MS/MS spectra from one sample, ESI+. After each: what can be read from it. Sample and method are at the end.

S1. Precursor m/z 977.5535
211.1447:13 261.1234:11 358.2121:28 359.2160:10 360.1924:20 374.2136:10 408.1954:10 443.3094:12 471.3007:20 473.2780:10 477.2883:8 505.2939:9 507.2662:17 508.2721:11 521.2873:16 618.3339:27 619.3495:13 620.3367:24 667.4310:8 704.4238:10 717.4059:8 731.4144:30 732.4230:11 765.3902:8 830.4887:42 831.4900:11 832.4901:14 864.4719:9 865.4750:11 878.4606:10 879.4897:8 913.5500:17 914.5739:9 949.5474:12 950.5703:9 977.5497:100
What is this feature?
[M+H]+ of C51H76N8O9S; a weak lead is Cyclolinopeptide E, CCC(C)C1NC(=O)C(Cc2ccccc2)NC(=O)C(C(C)CC)NC(=O)C2CCCN2C(=O)C(Cc2ccccc2)NC(=O)C(C(C)C)NC(=O)C(C(C)CC)NC(=O)C(CC[S+](C)[O-])NC1=O or something close to it. Class: Carboxylic acids and derivatives. This scan alone may not settle the call. RT 377 s.
Assigned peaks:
977.5497 C51H77N8O9S+ precursor
914.5739 C51H76N7O8+
878.4606 C49H64N7O6S+
Candidates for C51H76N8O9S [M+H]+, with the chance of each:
CCC(C)C1N=C(O)C(Cc2ccccc2)N=C(O)C(CC(C)C)N=C(O)C2CCCN2C(=O)C(Cc2ccccc2)N=C(O)C(C(C)C)N=C(O)C(CC(C)C)N=C(O)C(CC[S+](C)[O-])N=C1O (0.30)
Cyclolinopeptide E, CCC(C)C1NC(=O)C(Cc2ccccc2)NC(=O)C(C(C)CC)NC(=O)C2CCCN2C(=O)C(Cc2ccccc2)NC(=O)C(C(C)C)NC(=O)C(C(C)CC)NC(=O)C(CC[S+](C)[O-])NC1=O (0.08)
other (0.62)

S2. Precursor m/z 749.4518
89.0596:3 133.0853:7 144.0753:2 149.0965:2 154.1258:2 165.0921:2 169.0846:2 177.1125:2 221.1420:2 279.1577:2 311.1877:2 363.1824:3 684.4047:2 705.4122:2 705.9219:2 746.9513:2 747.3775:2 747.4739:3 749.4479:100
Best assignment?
Ion formula probably C34H69O17+. RT 415 s.

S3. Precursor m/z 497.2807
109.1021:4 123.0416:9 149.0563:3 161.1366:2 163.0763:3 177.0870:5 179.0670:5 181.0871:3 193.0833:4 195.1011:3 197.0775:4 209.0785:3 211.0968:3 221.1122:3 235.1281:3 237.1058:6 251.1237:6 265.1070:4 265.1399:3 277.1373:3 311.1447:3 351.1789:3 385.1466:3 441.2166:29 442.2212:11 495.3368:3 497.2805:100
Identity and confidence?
Tentatively Cc1c(C)c(S(=O)(=O)NC(N)=NCCCC(N)C(=O)OC(C)(C)C)c(C)c2c1OC(C)(C)CC2 (C24H40N4O5S, [M+H]+). This scan alone may not settle the call. RT 482 s.
Assigned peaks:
497.2805 C24H41N4O5S+ precursor
441.2166 C20H33N4O5S+
277.1373 C15H21N2OS+
237.1058 C12H17N2OS+
235.1281 C9H19N2O5+
195.1011 C11H15O3+
193.0833 C9H11N3O2+•
181.0871 C10H13O3+
179.0670 C5H11N2O5+
177.0870 C6H13N2O4+
163.0763 C10H11O2+
161.1366 C9H21S+
149.0563 C4H9N2O4+
109.1021 C8H13+
Candidates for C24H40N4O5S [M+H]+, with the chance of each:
Cc1c(C)c(S(=O)(=O)NC(N)=NCCCC(N)C(=O)OC(C)(C)C)c(C)c2c1OC(C)(C)CC2 (0.52)
other (0.48)

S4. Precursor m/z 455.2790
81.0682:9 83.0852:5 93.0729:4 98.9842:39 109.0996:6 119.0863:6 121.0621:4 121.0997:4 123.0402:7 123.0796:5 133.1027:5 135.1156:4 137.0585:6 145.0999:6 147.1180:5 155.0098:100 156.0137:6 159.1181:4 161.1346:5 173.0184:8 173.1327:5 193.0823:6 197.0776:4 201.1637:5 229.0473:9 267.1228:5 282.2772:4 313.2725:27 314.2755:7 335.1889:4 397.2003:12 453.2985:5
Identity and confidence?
Ion formula probably C21H44O8P+. Class: Glycerophospholipids. This scan alone may not settle the call. RT 390 s.
Assigned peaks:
397.2003 C17H34O8P+
313.2725 C19H37O3+
229.0473 C6H14O7P+
201.1637 C15H21+
173.1327 C13H17+
155.0098 C3H8O5P+
123.0796 C8H11O+
119.0863 C9H11+
98.9842 H4O4P+
83.0852 C6H11+

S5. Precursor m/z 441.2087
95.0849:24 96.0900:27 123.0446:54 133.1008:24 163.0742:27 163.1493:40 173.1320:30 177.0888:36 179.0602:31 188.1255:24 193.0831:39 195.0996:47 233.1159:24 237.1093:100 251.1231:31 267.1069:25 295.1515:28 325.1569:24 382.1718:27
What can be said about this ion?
Ion C20H34NaO9+, likely [M+Na]+ of C20H34O9; structure open. This scan alone may not settle the call. RT 454 s.
Assigned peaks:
295.1515 C14H24NaO5+
267.1069 C10H19O8+
237.1093 C11H18NaO4+
195.0996 C9H16NaO3+
193.0831 C9H14NaO3+
177.0888 C9H14NaO2+
173.1320 C13H17+
133.1008 C10H13+
123.0446 C7H7O2+
95.0849 C7H11+

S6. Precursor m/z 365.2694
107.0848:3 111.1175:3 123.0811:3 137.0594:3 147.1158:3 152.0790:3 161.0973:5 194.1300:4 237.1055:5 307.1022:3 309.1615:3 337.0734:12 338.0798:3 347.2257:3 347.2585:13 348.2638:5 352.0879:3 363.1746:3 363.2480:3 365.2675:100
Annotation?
Ion formula probably C22H37O4+. RT 398 s.

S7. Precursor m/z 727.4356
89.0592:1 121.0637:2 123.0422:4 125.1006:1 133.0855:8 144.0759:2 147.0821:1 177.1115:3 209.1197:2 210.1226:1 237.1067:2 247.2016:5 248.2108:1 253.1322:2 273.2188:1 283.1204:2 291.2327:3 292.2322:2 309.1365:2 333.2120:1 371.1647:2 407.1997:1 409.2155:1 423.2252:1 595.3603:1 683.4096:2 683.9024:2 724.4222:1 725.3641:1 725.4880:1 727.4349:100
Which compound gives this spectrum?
Low-mass fragments fit 144.0759 C5H10N3O2+, 89.0592 C4H9O2+. No confident formula. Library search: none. RT 415 s.

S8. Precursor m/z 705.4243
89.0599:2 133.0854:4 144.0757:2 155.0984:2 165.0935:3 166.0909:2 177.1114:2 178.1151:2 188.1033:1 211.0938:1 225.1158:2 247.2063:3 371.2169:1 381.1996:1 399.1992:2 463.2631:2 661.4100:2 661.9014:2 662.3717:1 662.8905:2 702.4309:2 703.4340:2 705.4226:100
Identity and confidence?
Ion formula probably C32H65O16+. This scan alone may not settle the call. RT 415 s.

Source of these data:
Organism or sample type: Ceratotherium simum simum
Instrument: maXis
Study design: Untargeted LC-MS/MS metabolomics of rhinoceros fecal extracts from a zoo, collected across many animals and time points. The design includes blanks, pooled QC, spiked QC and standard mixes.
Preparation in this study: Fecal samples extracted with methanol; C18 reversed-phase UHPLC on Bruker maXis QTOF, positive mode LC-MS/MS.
Material: feces
Method: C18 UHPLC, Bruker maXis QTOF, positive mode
Extract: methanol
Project: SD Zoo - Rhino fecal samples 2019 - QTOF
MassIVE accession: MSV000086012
